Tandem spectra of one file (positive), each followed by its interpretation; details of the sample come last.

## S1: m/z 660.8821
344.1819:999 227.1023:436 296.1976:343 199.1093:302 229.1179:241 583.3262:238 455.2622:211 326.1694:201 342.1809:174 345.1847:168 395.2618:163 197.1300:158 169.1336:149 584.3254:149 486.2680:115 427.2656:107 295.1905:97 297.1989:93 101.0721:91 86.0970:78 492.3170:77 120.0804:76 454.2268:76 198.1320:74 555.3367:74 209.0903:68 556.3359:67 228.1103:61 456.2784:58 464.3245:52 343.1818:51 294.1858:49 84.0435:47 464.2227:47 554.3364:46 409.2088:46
Fragments with one fitting formula: 120.0804 C8H10N+, 86.0970 C5H12N+. Elutes at 3.4 min.

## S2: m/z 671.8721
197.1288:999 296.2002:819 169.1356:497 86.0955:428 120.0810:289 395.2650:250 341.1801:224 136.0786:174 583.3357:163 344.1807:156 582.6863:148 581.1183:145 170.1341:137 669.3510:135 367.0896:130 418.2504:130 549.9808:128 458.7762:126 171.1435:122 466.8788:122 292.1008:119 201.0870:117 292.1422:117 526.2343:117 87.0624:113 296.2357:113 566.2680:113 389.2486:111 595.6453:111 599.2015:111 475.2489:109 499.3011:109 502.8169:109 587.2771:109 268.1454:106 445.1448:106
Fragments with one fitting formula: 120.0810 C8H10N+, 86.0955 C5H12N+. Often a marker: 120.0810 (phenylalanine immonium), 86.0955 (leucine or isoleucine immonium); isomers are possible. Elutes at 3.4 min.

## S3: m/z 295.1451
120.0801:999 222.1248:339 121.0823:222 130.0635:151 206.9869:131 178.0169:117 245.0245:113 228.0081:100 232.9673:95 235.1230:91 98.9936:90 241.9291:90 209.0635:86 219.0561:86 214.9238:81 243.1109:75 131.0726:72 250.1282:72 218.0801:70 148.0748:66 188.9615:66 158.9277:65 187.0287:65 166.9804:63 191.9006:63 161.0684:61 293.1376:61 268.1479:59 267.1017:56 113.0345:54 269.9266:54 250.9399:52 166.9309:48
Ion C18H19N2O2+, likely [M+H]+ of C18H18N2O2; structure open. A better scan would help confirm this. Elutes at 3.5 min.
Fragment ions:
  113.0345: C4H5N2O2+
  120.0801: C8H10N+
  148.0748: C9H10NO+
  235.1230: C16H15N2+ (C2H4O2 lost)

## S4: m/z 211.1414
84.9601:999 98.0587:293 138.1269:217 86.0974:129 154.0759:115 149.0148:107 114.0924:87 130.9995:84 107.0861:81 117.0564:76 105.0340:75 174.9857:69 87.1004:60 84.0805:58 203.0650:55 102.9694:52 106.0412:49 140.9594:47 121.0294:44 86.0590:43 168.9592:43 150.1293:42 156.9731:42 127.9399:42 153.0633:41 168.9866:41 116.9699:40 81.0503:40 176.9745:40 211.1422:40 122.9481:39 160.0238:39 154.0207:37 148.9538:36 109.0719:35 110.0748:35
Fragments with one fitting formula: 138.1269 C9H16N+, 84.0805 C5H10N+. Elutes at 3.9 min.

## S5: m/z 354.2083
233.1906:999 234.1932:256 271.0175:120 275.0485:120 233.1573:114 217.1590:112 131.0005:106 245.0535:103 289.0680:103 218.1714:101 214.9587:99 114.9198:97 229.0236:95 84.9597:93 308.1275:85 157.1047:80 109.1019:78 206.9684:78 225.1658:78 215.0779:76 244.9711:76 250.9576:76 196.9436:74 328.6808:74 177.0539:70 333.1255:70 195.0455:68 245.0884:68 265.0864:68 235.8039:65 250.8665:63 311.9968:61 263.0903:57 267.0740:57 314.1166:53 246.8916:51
Tentative composition C22H28NO3+. A better scan would help confirm this. Elutes at 4.1 min.
Fragment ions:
  109.1019: C8H13+
  177.0539: C10H9O3+
  217.1590: C15H21O+
  233.1906: C16H25O+

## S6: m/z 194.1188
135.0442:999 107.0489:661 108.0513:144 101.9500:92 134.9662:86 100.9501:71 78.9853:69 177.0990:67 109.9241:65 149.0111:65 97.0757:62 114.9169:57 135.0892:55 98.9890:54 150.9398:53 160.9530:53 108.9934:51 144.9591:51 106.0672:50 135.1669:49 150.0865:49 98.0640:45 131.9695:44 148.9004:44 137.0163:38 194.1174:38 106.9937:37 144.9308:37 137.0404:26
The ion is C11H16NO2+. A better scan would help confirm this. Elutes at 4.1 min.
Fragment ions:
  107.0489: C7H7O+ (C4H9NO lost)
  135.0442: C8H7O2+ (C3H9N lost)
  194.1174: C11H16NO2+ (precursor)

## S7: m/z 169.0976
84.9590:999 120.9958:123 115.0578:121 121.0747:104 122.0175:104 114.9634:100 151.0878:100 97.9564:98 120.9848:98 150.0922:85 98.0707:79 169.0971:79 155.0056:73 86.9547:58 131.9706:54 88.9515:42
Tentative composition C8H13N2O2+. A better scan would help confirm this. Some main peaks are unassigned, so the spectrum may be mixed. Elutes at 4.3 min.

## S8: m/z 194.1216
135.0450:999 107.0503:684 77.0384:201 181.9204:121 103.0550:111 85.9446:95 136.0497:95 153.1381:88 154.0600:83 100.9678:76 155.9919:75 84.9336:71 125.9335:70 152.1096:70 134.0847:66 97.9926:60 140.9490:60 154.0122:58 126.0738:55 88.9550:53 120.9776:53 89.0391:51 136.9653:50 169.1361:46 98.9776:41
Unassigned. Elutes at 4.3 min.

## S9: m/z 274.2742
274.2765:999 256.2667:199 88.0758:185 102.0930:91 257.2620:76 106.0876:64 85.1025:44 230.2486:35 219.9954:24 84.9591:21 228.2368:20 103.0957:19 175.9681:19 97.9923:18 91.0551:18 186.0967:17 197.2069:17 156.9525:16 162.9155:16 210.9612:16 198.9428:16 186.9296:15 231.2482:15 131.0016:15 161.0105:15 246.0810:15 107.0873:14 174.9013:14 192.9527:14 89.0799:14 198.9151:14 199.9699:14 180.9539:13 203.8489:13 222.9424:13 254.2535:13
Fragments with one fitting formula: 88.0758 C4H10NO+. Elutes at 4.4 min.

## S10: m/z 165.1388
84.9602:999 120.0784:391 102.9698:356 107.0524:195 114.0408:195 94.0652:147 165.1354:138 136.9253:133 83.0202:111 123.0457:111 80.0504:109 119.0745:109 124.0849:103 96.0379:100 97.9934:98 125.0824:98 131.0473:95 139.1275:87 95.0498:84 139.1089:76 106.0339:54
Tentative composition C10H17N2+. This spectrum alone may not be enough to confirm it. Some main peaks are unassigned, so the spectrum may be mixed. Elutes at 4.5 min.

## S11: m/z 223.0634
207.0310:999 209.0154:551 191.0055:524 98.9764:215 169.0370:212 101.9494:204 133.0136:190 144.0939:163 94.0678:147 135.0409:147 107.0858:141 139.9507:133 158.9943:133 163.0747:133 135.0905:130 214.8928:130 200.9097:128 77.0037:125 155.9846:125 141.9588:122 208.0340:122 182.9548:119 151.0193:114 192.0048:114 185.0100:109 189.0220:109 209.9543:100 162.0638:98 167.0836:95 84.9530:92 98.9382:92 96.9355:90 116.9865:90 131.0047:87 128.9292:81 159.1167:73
Tentative composition C9H19S3+. A better scan would help confirm this. Some main peaks are unassigned, so the spectrum may be mixed. Elutes at 4.5 min.

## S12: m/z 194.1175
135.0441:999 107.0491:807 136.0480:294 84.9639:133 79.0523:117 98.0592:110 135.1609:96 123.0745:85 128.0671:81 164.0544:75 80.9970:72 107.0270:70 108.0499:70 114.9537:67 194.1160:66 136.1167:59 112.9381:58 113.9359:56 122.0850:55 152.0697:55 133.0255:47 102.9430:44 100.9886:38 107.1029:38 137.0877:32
The ion is C11H16NO2+. A better scan would help confirm this. Elutes at 4.8 min.
Possible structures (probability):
  (4-carboxyphenyl)methyl-trimethylazanium, C[N+](C)(C)Cc1ccc(C(=O)O)cc1 as [M]+ (0.13)
  2-phenyl-2-(trimethylazaniumyl)acetate, C[N+](C)(C)C(C(=O)[O-])c1ccccc1 as [M+H]+ (0.03)
  C[N+](C)(C)CC(=O)c1ccc(O)cc1 as [M]+ (in silico) (0.03)
  other (0.81)
Fragment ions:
  80.9970: C4HO2+
  98.0592: C5H8NO+ (C6H8O lost)
  107.0491: C7H7O+ (C4H9NO lost)
  135.0441: C8H7O2+ (C3H9N lost)
  152.0697: C8H10NO2+ (C3H6 lost)
  194.1160: C11H16NO2+ (precursor)

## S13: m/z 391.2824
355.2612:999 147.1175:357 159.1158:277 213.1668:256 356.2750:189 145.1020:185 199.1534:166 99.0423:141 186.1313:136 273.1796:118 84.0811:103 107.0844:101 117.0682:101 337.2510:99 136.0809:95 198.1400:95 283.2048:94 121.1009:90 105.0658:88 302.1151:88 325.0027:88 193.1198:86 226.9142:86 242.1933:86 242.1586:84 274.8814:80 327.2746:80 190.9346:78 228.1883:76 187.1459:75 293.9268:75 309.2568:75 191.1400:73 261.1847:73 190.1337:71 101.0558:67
Precursor loses 2 H2O to 355.2612. Fragments with one fitting formula: 147.1175 C11H15+, 145.1020 C11H13+, 121.1009 C9H13+, 105.0658 C3H9N2O2+, 84.0811 C5H10N+. Elutes at 4.8 min.

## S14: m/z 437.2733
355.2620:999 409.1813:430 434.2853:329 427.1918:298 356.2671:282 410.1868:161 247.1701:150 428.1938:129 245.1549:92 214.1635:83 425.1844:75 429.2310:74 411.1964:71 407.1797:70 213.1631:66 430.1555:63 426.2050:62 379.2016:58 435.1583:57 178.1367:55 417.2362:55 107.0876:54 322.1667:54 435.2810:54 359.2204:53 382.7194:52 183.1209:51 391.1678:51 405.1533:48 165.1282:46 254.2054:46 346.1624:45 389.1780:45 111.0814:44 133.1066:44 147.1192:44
Tentative composition C25H41O4S+. A better scan would help confirm this. Some main peaks are unassigned, so the spectrum may be mixed. Elutes at 4.9 min.

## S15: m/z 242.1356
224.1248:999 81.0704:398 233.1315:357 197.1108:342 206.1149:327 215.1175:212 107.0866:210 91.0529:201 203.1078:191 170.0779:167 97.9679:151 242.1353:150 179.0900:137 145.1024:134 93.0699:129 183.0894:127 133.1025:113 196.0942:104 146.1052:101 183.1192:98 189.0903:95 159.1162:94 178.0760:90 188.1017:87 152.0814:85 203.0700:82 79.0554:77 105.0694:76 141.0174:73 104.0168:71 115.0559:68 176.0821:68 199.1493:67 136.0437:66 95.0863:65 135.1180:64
Precursor loses H2O to 224.1248, 2 H2O to 206.1149, C2H6O to 196.0942. Elutes at 4.9 min.

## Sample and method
Source given for the study: multiple bacteria species
MS platform: maXis
Study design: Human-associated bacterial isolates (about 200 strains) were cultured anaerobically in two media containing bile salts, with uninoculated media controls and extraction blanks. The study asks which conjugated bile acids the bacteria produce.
Run details: medium: reinforced clostridial medium with bile salts; extract: methanol; strain: Peptoniphilus sp. BV3AC2; material: bacterial culture; time: 72 h anaerobic incubation; method: polar C18 reverse phase, positive ESI, maXis Q-ToF
Title: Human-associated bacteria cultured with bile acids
